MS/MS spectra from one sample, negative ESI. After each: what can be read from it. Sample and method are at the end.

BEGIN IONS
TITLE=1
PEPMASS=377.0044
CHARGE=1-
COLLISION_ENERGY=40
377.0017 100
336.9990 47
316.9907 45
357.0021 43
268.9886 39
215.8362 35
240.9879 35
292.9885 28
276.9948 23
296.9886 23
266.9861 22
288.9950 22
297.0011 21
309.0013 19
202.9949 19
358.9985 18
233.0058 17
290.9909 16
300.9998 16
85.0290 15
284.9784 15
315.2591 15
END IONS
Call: Not annotated. The spectrum may be mixed. RT 364 s.

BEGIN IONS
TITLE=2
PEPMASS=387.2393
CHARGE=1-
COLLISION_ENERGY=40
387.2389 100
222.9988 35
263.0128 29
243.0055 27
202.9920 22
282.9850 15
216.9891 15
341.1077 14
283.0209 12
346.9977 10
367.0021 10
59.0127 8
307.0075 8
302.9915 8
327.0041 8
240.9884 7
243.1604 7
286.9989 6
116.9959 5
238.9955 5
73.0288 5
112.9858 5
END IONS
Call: No annotation. The spectrum may be mixed. RT 364 s.

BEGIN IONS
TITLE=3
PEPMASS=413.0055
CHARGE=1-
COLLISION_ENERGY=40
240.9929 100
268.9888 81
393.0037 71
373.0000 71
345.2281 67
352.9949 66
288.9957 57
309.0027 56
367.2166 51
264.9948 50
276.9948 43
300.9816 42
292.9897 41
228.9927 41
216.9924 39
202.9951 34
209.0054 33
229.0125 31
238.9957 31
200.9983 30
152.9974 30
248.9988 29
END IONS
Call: Reads as metal adduct ion. The spectrum may be mixed. RT 364 s.

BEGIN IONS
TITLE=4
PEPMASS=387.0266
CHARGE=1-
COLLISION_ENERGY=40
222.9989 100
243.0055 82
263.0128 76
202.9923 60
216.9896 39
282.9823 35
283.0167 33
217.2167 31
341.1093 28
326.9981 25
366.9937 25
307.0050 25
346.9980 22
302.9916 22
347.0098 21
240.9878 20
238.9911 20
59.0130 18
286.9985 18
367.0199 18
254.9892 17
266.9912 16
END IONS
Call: Tentative formulas, best first: C15H10F3N2O5S- 0.16. The spectrum may be mixed. RT 364 s.

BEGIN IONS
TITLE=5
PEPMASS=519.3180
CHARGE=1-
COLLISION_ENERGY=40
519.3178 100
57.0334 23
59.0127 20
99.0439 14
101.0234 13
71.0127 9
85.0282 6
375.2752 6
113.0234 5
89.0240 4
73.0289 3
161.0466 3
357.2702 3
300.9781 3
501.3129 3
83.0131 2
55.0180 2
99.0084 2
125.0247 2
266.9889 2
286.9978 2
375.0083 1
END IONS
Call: Unassigned. RT 365 s.

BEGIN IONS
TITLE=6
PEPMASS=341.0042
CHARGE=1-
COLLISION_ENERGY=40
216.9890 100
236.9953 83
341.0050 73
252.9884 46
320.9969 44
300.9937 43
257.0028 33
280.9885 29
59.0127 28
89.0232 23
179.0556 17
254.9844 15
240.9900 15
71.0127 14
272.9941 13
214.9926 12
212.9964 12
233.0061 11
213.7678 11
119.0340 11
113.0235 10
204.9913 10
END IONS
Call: Unknown. RT 366 s.

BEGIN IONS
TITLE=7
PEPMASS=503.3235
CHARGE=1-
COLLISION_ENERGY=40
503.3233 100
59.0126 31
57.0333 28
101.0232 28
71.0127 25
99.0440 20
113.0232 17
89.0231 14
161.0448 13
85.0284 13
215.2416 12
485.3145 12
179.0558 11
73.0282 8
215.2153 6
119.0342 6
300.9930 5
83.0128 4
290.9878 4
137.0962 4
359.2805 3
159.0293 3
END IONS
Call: Tentative formulas, best first: C27H43N4O5- 0.32. RT 366 s.

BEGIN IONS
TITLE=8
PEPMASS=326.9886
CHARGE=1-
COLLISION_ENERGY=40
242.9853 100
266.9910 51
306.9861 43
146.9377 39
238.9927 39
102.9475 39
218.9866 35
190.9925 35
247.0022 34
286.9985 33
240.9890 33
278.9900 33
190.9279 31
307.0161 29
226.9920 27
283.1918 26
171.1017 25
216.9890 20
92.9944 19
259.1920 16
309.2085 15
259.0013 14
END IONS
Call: Not annotated. The spectrum may be mixed. RT 366 s.

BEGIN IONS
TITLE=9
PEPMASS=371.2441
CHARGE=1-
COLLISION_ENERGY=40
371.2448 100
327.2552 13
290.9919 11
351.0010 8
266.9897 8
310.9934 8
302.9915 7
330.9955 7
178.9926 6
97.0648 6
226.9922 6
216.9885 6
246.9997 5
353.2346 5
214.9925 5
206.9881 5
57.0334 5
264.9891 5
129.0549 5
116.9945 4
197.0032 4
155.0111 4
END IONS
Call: No annotation. The spectrum may be mixed. RT 367 s.

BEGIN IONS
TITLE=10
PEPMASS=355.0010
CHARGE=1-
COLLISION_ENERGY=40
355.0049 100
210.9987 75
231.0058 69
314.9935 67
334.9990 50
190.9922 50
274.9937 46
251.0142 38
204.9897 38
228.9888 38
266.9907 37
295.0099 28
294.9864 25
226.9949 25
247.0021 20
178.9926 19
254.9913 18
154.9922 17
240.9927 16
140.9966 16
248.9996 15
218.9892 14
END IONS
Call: Probably not a sample metabolite as such: cobalt adduct ion, CoC9H16N2O7S-. The spectrum may be mixed. RT 367 s.

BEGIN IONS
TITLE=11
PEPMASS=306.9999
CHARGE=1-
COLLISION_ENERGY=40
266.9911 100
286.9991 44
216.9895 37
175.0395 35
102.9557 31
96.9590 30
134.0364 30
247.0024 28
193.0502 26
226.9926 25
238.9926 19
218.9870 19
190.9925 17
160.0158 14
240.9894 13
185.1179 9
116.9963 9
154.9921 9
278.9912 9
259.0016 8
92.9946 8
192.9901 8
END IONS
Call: No annotation. The spectrum may be mixed. RT 367 s.

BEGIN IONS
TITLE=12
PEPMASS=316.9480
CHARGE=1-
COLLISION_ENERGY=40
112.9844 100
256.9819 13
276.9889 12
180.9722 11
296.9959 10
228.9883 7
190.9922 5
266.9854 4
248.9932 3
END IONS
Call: Probably not a sample metabolite as such: salt cluster ion, C5HO6F6Na2-. RT 368 s.

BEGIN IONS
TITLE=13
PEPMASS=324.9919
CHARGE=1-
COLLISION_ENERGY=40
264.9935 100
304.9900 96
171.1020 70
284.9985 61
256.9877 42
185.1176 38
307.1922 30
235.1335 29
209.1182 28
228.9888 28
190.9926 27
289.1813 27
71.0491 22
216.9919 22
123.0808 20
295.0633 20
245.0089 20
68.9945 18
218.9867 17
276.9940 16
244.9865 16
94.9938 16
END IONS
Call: No annotation. The spectrum may be mixed. RT 368 s.

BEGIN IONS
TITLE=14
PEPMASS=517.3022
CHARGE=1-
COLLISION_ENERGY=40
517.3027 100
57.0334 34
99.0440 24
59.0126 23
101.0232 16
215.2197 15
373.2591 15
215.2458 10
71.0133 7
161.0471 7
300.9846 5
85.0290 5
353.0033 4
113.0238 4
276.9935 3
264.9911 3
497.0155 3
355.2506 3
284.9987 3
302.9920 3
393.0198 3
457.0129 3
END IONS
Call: No confident match or formula. RT 369 s.

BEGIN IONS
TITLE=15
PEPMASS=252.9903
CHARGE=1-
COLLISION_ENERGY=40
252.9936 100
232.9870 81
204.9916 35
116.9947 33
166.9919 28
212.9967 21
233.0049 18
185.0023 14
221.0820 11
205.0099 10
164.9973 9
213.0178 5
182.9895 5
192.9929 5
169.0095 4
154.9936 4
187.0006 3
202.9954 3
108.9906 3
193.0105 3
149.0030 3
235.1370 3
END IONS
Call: Probably not a sample metabolite as such: copper adduct ion, CuC9H11O3Na-. RT 369 s.

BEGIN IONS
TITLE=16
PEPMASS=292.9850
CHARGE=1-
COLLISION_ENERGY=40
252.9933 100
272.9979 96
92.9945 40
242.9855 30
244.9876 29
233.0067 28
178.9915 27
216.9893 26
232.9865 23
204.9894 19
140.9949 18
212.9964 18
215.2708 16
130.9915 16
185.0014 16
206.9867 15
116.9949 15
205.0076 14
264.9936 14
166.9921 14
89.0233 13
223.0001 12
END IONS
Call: Unknown. The spectrum may be mixed. RT 369 s.

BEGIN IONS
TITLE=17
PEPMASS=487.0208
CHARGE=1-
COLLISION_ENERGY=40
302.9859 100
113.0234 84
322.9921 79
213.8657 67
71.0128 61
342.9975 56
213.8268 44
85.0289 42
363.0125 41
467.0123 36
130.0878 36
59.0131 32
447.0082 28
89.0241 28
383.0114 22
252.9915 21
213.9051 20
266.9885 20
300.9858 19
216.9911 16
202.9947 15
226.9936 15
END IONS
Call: Neutral losses: HF to 467.0123. The spectrum may be mixed. RT 369 s.

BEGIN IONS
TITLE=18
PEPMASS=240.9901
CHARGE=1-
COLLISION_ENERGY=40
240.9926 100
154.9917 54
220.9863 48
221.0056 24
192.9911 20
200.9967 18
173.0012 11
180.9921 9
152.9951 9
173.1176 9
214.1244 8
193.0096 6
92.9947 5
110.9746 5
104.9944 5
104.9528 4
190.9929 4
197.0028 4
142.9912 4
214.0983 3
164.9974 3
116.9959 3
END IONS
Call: Best ion formula, uncertain: C8H2F5O3-. The spectrum may be mixed. RT 370 s.

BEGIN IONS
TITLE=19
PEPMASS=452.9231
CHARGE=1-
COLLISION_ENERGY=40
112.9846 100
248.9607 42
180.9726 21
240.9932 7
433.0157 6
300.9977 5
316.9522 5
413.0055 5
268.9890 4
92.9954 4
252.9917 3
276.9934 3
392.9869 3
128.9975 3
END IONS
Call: Probably not a sample metabolite as such: salt cluster ion, C7H7O14Na6-. The spectrum may be mixed. RT 370 s.

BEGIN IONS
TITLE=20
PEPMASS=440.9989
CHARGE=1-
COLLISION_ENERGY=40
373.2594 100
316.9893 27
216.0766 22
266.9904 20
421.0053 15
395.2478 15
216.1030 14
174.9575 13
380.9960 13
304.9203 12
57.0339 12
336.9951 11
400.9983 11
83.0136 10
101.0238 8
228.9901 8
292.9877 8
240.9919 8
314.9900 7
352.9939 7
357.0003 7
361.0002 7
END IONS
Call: No confident match or formula. The spectrum may be mixed. RT 370 s.

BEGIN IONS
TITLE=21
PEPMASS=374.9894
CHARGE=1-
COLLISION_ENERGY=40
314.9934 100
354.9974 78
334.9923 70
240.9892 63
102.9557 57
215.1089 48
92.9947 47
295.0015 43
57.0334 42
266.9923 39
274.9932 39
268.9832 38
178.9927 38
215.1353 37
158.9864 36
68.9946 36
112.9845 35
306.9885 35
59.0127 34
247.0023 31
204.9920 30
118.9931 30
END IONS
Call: No annotation. The spectrum may be mixed. RT 370 s.

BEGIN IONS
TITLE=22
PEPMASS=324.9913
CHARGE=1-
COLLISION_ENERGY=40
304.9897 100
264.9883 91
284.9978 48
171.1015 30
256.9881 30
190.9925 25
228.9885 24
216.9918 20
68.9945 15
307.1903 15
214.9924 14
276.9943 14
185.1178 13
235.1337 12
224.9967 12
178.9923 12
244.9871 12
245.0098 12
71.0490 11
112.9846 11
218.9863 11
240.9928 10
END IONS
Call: No annotation. The spectrum may be mixed. RT 371 s.

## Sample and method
Species: Triticum aestivum
MS platform: Thermo Q Exactive HF-X Orbitrap
Study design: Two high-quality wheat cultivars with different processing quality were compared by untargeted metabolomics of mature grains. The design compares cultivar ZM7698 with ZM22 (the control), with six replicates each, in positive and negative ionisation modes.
Method: negative polarity, C18
Material: grain
Extract: 80% methanol
Strain: Zhengmai 7698
Sample metadata: cultivar: ZM7698
Dataset: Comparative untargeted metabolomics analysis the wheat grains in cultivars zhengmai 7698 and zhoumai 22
